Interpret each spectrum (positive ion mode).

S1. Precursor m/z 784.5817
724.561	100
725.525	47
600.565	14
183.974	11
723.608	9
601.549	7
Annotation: Ion formula probably C44H83NO8P+. This scan alone may not settle the call. Eluted at 3374 s.

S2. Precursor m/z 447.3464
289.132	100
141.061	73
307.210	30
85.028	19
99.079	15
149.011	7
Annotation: Ion formula probably C28H47O4+. This scan alone may not settle the call. Much of the strong signal is not assigned to this ion. Eluted at 3384 s.

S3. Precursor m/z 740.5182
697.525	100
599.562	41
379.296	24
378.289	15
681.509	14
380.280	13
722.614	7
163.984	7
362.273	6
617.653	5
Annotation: Composition C39H76NNaO8P+; not identified further. Class: Glycerophospholipids. This scan alone may not settle the call. Eluted at 3385 s.
Assigned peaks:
- 380.280: C22H38NO4+
- 599.562: C37H75O5+ (C2HNNaO3P lost)

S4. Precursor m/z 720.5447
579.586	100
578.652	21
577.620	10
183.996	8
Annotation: Ion formula probably C39H77NO8P+. What was isolated is the M+2 isotope of that ion. Eluted at 3372 s.

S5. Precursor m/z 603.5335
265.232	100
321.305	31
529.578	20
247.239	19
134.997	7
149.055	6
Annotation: Composition C39H71O4+; not identified further. This scan alone may not settle the call. Eluted at 3391 s.

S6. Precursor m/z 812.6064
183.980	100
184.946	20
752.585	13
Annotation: A weak lead: PC 38:4, C46H84NO8P, [M+H]+. What was isolated is the M+2 isotope of that ion. Eluted at 3392 s.

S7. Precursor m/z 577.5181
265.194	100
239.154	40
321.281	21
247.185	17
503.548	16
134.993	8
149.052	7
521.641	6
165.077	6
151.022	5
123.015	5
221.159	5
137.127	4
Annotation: Ion C37H69O4+, likely [M+H-H2O]+ of C37H70O5; structure open. Class: Glycerolipids. This scan alone may not settle the call. Eluted at 3368 s.
Assigned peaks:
- 265.194: C20H25+

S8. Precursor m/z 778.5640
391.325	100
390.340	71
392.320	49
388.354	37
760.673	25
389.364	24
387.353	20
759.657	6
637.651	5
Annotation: Ion formula probably C45H79NO7P+. What was isolated is the M+2 isotope of that ion. Eluted at 3369 s.

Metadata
Organism or sample type: Homo sapiens
Acquired on: LTQ Orbitrap Velos
Treatment: MERS-CoV delta16 mutant infection
Method: lipidomics, positive mode
Material: Calu-3 2B4 cells
Time: 18 hours
Data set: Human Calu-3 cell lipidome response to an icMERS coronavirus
